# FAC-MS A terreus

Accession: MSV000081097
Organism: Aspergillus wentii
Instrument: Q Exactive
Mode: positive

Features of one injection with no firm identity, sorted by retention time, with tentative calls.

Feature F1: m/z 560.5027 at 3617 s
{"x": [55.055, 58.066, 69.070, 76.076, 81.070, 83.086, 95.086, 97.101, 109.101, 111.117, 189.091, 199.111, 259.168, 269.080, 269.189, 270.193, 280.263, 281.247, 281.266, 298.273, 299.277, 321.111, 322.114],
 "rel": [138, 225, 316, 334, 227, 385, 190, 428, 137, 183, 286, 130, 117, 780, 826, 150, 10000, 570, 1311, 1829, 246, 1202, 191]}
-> Unknown.

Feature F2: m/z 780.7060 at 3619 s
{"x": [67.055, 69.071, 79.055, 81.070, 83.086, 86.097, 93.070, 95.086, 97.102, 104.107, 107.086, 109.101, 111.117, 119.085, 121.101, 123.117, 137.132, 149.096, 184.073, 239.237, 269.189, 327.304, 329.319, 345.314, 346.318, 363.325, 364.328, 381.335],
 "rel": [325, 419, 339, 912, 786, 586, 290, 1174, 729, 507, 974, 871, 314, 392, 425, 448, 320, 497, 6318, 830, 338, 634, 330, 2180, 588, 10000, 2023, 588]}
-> By mass alone: 109.101 C8H13+, 107.086 C8H11+, 104.107 C5H14NO+, 97.102 C7H13+, 95.086 C7H11+.

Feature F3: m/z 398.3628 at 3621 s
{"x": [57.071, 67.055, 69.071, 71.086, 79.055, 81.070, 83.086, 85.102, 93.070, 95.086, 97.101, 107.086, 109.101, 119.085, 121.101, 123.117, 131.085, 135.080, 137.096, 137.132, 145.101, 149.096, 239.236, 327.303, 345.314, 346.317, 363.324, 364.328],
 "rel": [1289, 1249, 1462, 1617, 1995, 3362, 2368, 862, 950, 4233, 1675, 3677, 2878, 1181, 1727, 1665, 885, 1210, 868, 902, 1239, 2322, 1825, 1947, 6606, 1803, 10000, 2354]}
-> By mass alone: 149.096 C10H13O+, 145.101 C11H13+, 137.132 C10H17+, 137.096 C9H13O+, 135.080 C9H11O+, 131.085 C10H11+, 123.117 C9H15+, 121.101 C9H13+, 119.085 C9H11+, 109.101 C8H13+, 107.086 C8H11+, 97.101 C7H13+, 95.086 C7H11+, 93.070 C7H9+.

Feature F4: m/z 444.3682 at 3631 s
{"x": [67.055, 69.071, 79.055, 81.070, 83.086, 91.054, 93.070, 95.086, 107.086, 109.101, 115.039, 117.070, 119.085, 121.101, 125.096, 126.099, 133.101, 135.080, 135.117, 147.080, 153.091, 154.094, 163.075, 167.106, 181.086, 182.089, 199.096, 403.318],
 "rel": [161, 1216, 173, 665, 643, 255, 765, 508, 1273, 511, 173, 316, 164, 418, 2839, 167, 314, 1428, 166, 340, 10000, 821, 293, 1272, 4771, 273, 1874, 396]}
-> By mass alone: 167.106 C10H15O2+, 153.091 C9H13O2+, 135.080 C9H11O+, 125.096 C8H13O+, 109.101 C8H13+, 107.086 C8H11+, 95.086 C7H11+, 93.070 C7H9+.

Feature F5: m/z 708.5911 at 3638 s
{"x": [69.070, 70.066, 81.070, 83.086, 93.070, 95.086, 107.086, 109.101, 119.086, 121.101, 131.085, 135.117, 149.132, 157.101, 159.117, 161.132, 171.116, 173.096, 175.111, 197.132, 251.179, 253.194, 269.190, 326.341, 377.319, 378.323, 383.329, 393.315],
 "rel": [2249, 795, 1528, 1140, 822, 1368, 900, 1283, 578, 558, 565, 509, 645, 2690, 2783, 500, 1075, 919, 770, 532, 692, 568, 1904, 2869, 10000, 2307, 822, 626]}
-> By mass alone: 171.116 C13H15+, 159.117 C12H15+, 157.101 C12H13+, 149.132 C11H17+, 135.117 C10H15+, 131.085 C10H11+, 121.101 C9H13+, 119.086 C9H11+, 109.101 C8H13+, 107.086 C8H11+, 95.086 C7H11+.

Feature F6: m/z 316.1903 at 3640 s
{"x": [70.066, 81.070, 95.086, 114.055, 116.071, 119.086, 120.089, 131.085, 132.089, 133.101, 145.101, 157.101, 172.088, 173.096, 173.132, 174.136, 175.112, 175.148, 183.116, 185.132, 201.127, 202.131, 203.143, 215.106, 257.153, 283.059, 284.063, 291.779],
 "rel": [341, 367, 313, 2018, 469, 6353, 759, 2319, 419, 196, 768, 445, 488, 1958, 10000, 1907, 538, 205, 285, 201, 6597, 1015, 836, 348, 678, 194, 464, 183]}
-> By mass alone: 173.132 C13H17+, 145.101 C11H13+, 131.085 C10H11+, 119.086 C9H11+, 114.055 C5H8NO2+.

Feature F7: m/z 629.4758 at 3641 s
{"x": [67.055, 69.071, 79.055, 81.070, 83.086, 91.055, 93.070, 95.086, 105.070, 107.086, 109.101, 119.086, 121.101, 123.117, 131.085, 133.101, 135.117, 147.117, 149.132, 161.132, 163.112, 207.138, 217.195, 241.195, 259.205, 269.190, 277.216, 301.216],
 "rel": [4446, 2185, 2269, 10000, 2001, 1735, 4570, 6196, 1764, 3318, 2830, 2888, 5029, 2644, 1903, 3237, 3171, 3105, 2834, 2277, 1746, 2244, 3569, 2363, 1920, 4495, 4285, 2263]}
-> By mass alone: 163.112 C11H15O+, 161.132 C12H17+, 149.132 C11H17+, 147.117 C11H15+, 135.117 C10H15+, 133.101 C10H13+, 131.085 C10H11+, 123.117 C9H15+, 121.101 C9H13+, 119.086 C9H11+, 109.101 C8H13+, 107.086 C8H11+, 105.070 C8H9+, 93.070 C7H9+.

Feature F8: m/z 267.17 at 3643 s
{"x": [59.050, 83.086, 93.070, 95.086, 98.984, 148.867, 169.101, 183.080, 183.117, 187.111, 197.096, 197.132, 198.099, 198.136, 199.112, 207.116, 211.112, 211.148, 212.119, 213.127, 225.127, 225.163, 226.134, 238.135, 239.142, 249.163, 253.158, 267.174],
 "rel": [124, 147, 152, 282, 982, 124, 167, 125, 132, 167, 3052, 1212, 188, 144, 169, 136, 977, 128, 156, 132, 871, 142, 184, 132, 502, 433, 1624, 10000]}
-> By mass alone: 95.086 C7H11+.

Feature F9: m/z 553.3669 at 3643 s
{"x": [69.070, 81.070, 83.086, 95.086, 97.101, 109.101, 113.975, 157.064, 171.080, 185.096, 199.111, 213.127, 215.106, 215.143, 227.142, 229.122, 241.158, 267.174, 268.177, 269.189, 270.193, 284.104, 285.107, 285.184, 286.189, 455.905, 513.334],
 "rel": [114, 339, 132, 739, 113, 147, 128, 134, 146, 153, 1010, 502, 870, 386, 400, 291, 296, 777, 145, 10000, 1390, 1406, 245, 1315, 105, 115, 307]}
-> By mass alone: 95.086 C7H11+.

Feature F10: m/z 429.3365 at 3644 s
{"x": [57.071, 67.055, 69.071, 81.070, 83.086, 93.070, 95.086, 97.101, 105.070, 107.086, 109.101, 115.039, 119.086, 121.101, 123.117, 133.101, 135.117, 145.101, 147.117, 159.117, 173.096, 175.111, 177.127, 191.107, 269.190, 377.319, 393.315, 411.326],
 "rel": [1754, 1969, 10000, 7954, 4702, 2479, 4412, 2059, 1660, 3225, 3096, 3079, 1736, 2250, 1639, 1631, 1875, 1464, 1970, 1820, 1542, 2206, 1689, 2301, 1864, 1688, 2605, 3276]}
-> By mass alone: 159.117 C12H15+, 147.117 C11H15+, 145.101 C11H13+, 135.117 C10H15+, 133.101 C10H13+, 123.117 C9H15+, 121.101 C9H13+, 119.086 C9H11+, 115.039 C5H7O3+, 109.101 C8H13+, 107.086 C8H11+, 105.070 C8H9+, 97.101 C7H13+.

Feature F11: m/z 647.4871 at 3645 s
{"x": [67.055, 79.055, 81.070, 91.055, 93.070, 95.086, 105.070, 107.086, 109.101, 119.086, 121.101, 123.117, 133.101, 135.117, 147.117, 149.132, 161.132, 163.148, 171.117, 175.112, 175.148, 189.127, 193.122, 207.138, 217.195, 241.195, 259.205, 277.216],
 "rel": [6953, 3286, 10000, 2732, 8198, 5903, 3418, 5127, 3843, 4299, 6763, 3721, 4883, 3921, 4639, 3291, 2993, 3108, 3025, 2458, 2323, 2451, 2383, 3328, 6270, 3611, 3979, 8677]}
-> By mass alone: 171.117 C13H15+, 163.148 C12H19+, 161.132 C12H17+, 149.132 C11H17+, 147.117 C11H15+, 135.117 C10H15+, 133.101 C10H13+, 123.117 C9H15+, 121.101 C9H13+, 119.086 C9H11+, 109.101 C8H13+, 107.086 C8H11+, 105.070 C8H9+, 93.070 C7H9+.

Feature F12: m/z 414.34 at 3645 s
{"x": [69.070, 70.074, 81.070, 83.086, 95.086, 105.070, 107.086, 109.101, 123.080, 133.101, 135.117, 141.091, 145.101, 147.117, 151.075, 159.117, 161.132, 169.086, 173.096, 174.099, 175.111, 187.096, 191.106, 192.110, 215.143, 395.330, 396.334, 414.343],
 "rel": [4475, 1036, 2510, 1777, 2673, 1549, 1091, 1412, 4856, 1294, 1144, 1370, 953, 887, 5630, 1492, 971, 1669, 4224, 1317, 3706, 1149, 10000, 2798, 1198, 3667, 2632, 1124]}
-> By mass alone: 161.132 C12H17+, 159.117 C12H15+, 151.075 C9H11O2+, 147.117 C11H15+, 145.101 C11H13+, 141.091 C8H13O2+, 135.117 C10H15+, 133.101 C10H13+, 123.080 C8H11O+, 109.101 C8H13+, 107.086 C8H11+, 105.070 C8H9+, 95.086 C7H11+.

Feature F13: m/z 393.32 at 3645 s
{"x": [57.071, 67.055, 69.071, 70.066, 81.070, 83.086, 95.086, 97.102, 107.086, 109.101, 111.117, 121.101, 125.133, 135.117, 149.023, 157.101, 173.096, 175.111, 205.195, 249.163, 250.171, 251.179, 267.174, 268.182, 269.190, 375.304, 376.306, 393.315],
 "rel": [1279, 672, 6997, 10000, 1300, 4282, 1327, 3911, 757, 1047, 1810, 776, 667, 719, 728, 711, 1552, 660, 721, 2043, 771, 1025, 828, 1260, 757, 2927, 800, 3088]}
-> By mass alone: 157.101 C12H13+, 135.117 C10H15+, 125.133 C9H17+, 121.101 C9H13+, 111.117 C8H15+, 109.101 C8H13+, 107.086 C8H11+, 97.102 C7H13+, 95.086 C7H11+.

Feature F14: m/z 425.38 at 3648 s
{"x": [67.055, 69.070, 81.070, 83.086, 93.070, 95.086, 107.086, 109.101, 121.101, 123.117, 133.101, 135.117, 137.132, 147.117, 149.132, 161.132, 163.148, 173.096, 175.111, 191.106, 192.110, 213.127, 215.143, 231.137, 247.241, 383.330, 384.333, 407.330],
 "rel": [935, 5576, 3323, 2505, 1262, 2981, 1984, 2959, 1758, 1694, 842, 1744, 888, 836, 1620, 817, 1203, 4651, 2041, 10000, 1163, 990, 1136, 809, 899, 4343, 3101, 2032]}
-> By mass alone: 163.148 C12H19+, 161.132 C12H17+, 149.132 C11H17+, 147.117 C11H15+, 137.132 C10H17+, 135.117 C10H15+, 133.101 C10H13+, 123.117 C9H15+, 121.101 C9H13+, 109.101 C8H13+, 107.086 C8H11+, 95.086 C7H11+, 93.070 C7H9+.

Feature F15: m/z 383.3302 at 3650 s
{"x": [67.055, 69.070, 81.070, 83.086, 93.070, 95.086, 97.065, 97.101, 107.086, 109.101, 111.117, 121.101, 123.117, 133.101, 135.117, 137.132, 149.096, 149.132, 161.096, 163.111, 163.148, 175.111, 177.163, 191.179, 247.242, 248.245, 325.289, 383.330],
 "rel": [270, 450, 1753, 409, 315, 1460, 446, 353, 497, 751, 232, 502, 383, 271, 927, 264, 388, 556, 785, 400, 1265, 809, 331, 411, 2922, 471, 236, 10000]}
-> By mass alone: 163.148 C12H19+, 163.111 C11H15O+, 149.132 C11H17+, 149.096 C10H13O+, 137.132 C10H17+, 135.117 C10H15+, 133.101 C10H13+, 123.117 C9H15+, 121.101 C9H13+, 111.117 C8H15+, 109.101 C8H13+, 107.086 C8H11+, 97.101 C7H13+, 97.065 C6H9O+, 95.086 C7H11+, 93.070 C7H9+.
